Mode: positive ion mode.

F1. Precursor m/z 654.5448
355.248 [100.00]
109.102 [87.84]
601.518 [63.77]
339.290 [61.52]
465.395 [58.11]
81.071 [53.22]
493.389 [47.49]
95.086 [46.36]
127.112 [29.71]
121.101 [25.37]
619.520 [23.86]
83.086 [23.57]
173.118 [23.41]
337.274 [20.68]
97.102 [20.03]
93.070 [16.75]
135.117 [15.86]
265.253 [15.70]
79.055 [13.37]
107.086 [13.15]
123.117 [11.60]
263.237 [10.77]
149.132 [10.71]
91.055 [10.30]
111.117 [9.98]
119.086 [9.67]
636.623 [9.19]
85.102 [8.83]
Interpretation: Small ions: 173.118 C9H17O3+, 135.117 C10H15+, 127.112 C8H15O+, 123.117 C9H15+, 121.101 C9H13+, 119.086 C9H11+, 111.117 C8H15+, 109.102 C8H13+, 107.086 C8H11+, 97.102 C7H13+, 95.086 C7H11+, 93.070 C7H9+, 91.055 C7H7+, 83.086 C6H11+, 81.071 C6H9+, 79.055 C6H7+. Retention 734 s.

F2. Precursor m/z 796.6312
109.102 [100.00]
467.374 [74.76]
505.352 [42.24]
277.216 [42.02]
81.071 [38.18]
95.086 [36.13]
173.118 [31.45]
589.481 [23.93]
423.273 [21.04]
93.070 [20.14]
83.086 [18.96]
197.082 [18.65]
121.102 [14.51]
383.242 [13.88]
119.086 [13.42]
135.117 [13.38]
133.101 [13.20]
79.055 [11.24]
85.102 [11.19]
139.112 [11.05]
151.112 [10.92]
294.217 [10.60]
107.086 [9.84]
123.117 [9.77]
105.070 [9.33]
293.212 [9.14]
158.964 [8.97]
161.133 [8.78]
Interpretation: Small ions: 173.118 C9H17O3+, 161.133 C12H17+, 151.112 C10H15O+, 139.112 C9H15O+, 135.117 C10H15+, 133.101 C10H13+, 123.117 C9H15+, 121.102 C9H13+, 119.086 C9H11+, 109.102 C8H13+, 107.086 C8H11+, 105.070 C8H9+, 95.086 C7H11+, 93.070 C7H9+, 85.102 C6H13+, 83.086 C6H11+, 81.071 C6H9+, 79.055 C6H7+. Retention 719 s.

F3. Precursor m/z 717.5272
717.529 [100.00] (C41H74NaO8+ (precursor))
545.420 [15.89] (C32H58NaO5+ (C9H16O3 lost))
405.226 [13.15] (C21H34NaO6+)
109.102 [11.08] (C8H13+)
195.100 [3.61] (C9H16NaO3+)
95.086 [3.08] (C7H11+)
523.437 [2.33]
81.071 [1.65] (C6H9+)
640.465 [1.24]
173.117 [1.22]
91.986 [0.97]
Interpretation: Ion formula probably C41H74NaO8+. (p = 0.57). Retention 732 s.

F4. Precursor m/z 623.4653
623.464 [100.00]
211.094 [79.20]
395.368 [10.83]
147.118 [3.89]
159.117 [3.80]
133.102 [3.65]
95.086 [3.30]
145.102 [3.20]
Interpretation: Tentative formulas, best first: C38H64NaO5+ (score 0.43, explains 87%). Retention 723 s.

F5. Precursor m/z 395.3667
395.367 [100.00] (C29H47+ (precursor))
159.117 [45.85] (C12H15+)
145.102 [45.29] (C11H13+)
81.071 [41.48] (C6H9+)
133.101 [29.00] (C10H13+)
147.117 [28.34] (C11H15+)
95.086 [25.71] (C7H11+)
105.070 [17.20] (C8H9+)
109.102 [16.49] (C8H13+)
107.086 [15.47] (C8H11+)
173.133 [13.55] (C13H17+)
131.086 [12.37] (C10H11+)
97.102 [11.98] (C7H13+)
119.086 [11.32] (C9H11+)
93.070 [11.13] (C7H9+)
83.086 [10.67] (C6H11+)
123.117 [10.03] (C9H15+)
111.117 [9.75] (C8H15+)
91.055 [9.54] (C7H7+)
199.149 [9.25] (C15H19+ (C14H28 lost))
161.133 [8.81] (C12H17+)
121.101 [8.79] (C9H13+)
157.101 [8.48] (C12H13+)
185.133 [8.40] (C14H17+)
135.117 [8.28] (C10H15+)
90.977 [7.86]
187.149 [7.49] (C14H19+)
158.964 [6.82]
Interpretation: Ion formula probably C29H47+. Likely class: Steroids and steroid derivatives. (p = 0.88). Retention 734 s.
Ranked candidates: Ikshusterol, CCC(CCC(C)C1CCC2C3C(O)C=C4CC(O)CCC4(C)C3CCC12C)C(C)C as [M+H-2H2O]+, p=19% | Stigmast-4-ene-3,6-diol, CCC(CCC(C)C1CCC2C3CC(O)C4=CC(O)CCC4(C)C3CCC12C)C(C)C as [M+H-2H2O]+, p=4% | CCC(CCC(C)C1CCC2C3C=CC4=CC=CCC4(C)C3CCC12C)C(C)C as [M+H]+, p=4% | none of these, p=73%

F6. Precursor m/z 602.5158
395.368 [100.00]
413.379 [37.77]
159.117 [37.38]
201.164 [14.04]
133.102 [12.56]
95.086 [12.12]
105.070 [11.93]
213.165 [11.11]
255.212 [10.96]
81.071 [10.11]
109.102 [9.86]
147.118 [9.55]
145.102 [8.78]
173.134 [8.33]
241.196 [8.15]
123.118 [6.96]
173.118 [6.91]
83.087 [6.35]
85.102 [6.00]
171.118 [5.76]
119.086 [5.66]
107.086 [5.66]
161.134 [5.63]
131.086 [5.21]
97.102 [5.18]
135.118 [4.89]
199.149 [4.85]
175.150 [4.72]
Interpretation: Tentative formulas, best first: C38H68NO4+ (score 0.78, explains 87%). Top candidate: [M+NH4]+ of C38H64O4. Assuming C38H68NO4+: peaks explained: 413.379 C29H49O+, 395.368 C29H47+, 255.212 C19H27+, 241.196 C18H25+, 213.165 C16H21+, 201.164 C15H21+, 199.149 C15H19+, 175.150 C13H19+, 173.134 C13H17+, 173.118 C9H17O3+, 171.118 C13H15+, 161.134 C12H17+, 159.117 C12H15+, 147.118 C11H15+, 145.102 C11H13+, 135.118 C10H15+, 133.102 C10H13+, 131.086 C10H11+, 123.118 C9H15+, 119.086 C9H11+, 109.102 C8H13+, 107.086 C8H11+, 105.070 C8H9+, 97.102 C7H13+, 95.086 C7H11+, 85.102 C6H13+, 83.087 C6H11+, 81.071 C6H9+. Retention 812 s.

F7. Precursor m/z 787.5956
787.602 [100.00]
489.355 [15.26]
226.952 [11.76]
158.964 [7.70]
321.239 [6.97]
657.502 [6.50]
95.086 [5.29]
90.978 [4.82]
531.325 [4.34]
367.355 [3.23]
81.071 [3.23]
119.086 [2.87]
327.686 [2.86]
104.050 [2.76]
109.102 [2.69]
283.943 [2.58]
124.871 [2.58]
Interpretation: Small ions: 119.086 C9H11+, 109.102 C8H13+, 95.086 C7H11+, 81.071 C6H9+. Retention 731 s.

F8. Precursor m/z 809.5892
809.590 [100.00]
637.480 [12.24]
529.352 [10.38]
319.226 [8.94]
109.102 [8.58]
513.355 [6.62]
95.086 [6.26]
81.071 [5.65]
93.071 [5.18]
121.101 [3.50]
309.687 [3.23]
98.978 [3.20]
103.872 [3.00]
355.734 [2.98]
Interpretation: Small ions: 121.101 C9H13+, 109.102 C8H13+, 95.086 C7H11+, 93.071 C7H9+. Retention 756 s.

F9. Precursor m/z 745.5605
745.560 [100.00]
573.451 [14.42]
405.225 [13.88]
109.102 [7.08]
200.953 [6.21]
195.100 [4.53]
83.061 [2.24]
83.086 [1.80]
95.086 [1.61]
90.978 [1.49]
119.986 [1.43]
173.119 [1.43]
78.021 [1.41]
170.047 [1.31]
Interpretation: Small ions: 109.102 C8H13+, 83.086 C6H11+. Retention 786 s.

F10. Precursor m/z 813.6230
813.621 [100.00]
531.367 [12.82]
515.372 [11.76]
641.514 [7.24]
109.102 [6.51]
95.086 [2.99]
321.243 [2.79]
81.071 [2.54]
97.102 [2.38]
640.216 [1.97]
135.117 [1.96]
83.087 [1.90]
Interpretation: Small ions: 109.102 C8H13+, 97.102 C7H13+. Retention 794 s.

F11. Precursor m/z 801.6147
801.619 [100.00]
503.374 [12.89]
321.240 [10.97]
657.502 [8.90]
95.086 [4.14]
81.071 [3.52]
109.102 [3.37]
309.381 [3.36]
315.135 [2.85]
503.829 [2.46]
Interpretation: Small ions: 109.102 C8H13+, 95.086 C7H11+, 81.071 C6H9+. Retention 751 s.

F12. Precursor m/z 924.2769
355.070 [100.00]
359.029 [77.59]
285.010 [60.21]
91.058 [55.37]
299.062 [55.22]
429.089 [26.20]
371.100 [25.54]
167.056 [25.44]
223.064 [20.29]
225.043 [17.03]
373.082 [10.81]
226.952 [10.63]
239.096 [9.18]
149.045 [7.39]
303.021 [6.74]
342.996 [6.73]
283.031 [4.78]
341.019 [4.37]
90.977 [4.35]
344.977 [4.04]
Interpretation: Likely siloxane background ion. (p = 0.95). Retention 752 s.

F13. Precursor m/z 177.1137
177.113 [100.00] (C9H13N4+ (precursor))
136.083 [61.23]
135.076 [28.30]
95.061 [18.46] (C5H7N2+ (C4H6N2 lost))
134.072 [16.13] (C7H8N3+ (C2H5N lost))
109.077 [12.16] (C6H9N2+ (C3H4N2 lost))
122.072 [11.82] (C6H8N3+ (C3H5N lost))
150.103 [9.20] (C8H12N3+ (HCN lost))
137.095 [8.98] (C7H11N3+•)
160.087 [7.10] (C9H10N3+ (NH3 lost))
94.053 [6.70] (C5H6N2+•)
97.077 [5.97] (C5H9N2+ (C4H4N2 lost))
95.056 [5.86]
96.069 [5.04]
83.061 [3.68] (C4H7N2+ (C5H6N2 lost))
82.053 [3.62]
119.061 [3.48] (C7H7N2+ (C2H6N2 lost))
93.045 [3.40] (C5H5N2+ (C4H8N2 lost))
154.095 [3.12]
110.072 [2.88] (C5H8N3+ (C4H5N lost))
81.046 [2.61] (C4H5N2+ (C5H8N2 lost))
Interpretation: Ion C9H13N4+, likely [M+H]+ of C9H12N4; structure open. (p = 0.79). Retention 759 s.

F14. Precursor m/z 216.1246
216.125 [100.00] (C11H14N5+ (precursor))
175.097 [61.33]
134.071 [31.81] (C7H8N3+ (C4H6N2 lost))
176.106 [16.26] (C9H12N4+•)
148.087 [12.17] (C8H10N3+ (C3H4N2 lost))
189.113 [11.89]
199.098 [11.36] (C11H11N4+ (NH3 lost))
107.061 [9.67] (C6H7N2+ (C5H7N3 lost))
122.072 [8.16] (C6H8N3+ (C5H6N2 lost))
136.088 [7.53] (C7H10N3+ (C4H4N2 lost))
93.046 [7.37] (C5H5N2+ (C6H9N3 lost))
158.072 [7.29] (C9H8N3+ (C2H6N2 lost))
174.103 [6.72] (C10H12N3+ (CH2N2 lost))
97.077 [5.72] (C5H9N2+ (C6H5N3 lost))
163.099 [5.46] (C8H11N4+ (C3H3N lost))
173.083 [5.17] (C9H9N4+ (C2H5N lost))
81.045 [4.43] (C4H5N2+ (C7H9N3 lost))
95.061 [4.43] (C5H7N2+ (C6H7N3 lost))
174.090 [3.95]
133.076 [3.89] (C8H9N2+ (C3H5N3 lost))
135.080 [3.54]
124.088 [3.41] (C6H10N3+ (C5H4N2 lost))
146.072 [3.36] (C8H8N3+ (C3H6N2 lost))
172.087 [3.34] (C10H10N3+ (CH4N2 lost))
109.077 [3.31] (C6H9N2+ (C5H5N3 lost))
121.076 [3.31] (C7H9N2+ (C4H5N3 lost))
161.082 [3.16] (C8H9N4+ (C3H5N lost))
201.101 [3.03]
Interpretation: Composition C11H14N5+; not identified further. (p = 1.00). Retention 776 s.

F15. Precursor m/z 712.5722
523.436 [100.00] (C32H59O5+ (C9H19NO3 lost))
383.243 [93.12] (C21H35O6+)
109.102 [81.49] (C8H13+)
173.117 [36.52] (C9H17O3+)
95.086 [13.55] (C7H11+)
155.107 [13.27] (C9H15O2+)
81.070 [13.10] (C6H9+)
119.086 [8.83] (C9H11+)
137.097 [7.29] (C9H13O+)
85.102 [6.87] (C6H13+)
83.086 [6.38] (C6H11+)
226.952 [6.11]
383.193 [5.30]
93.070 [5.06] (C7H9+)
90.977 [4.95]
Interpretation: Ion formula probably C41H78NO8+. Retention 735 s.

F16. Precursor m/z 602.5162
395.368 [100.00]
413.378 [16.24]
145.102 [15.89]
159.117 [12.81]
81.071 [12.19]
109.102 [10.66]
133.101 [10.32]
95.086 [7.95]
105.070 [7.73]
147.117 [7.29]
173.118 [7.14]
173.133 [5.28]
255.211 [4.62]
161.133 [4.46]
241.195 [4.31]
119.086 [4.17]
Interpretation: Tentative formulas, best first: C38H68NO4+ (score 0.68, explains 93%). Top candidate: [M+NH4]+ of C38H64O4. Assuming C38H68NO4+: assigned ions: 395.368 C29H47+, 255.211 C19H27+, 241.195 C18H25+, 173.133 C13H17+, 173.118 C9H17O3+, 161.133 C12H17+, 159.117 C12H15+, 147.117 C11H15+, 145.102 C11H13+, 133.101 C10H13+, 119.086 C9H11+, 109.102 C8H13+, 105.070 C8H9+, 95.086 C7H11+, 81.071 C6H9+. Retention 755 s.

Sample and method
Organism: Mus musculus
Instrument: Q Exactive
Sample: health: healthy; extract: methanol-water (4:1); method: C18 reverse phase, positive ESI, Q Exactive; material: feces
Title: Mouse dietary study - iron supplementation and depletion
Tags: Dietary study, iron, metals
